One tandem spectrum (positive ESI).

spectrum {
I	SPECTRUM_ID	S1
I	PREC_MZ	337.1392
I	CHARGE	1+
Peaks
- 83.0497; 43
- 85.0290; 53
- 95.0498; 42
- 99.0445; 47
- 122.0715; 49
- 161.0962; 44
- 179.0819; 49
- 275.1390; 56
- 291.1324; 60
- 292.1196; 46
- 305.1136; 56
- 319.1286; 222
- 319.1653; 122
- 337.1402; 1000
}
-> Likely formula C16H20N2O6 ([M+H]+, ion C16H21N2O6+). RT 3.3 min.
Peak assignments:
  m/z 337.1402 C16H21N2O6+ (precursor)
  m/z 319.1286 C16H19N2O5+ loss of H2O
  m/z 305.1136 C15H17N2O5+ loss of CH4O
  m/z 275.1390 C15H19N2O3+ loss of CH2O3
  m/z 179.0819 C9H11N2O2+
  m/z 99.0445 C5H7O2+
  m/z 95.0498 C6H7O+
  m/z 85.0290 C4H5O2+
  m/z 83.0497 C5H7O+

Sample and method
Source given for the study: environmental samples
Mass spectrometer: Q Exactive
Preparation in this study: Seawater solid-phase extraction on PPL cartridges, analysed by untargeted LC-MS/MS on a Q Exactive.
Extract: PPL solid-phase extraction
Material: coastal sea water DOM
Study: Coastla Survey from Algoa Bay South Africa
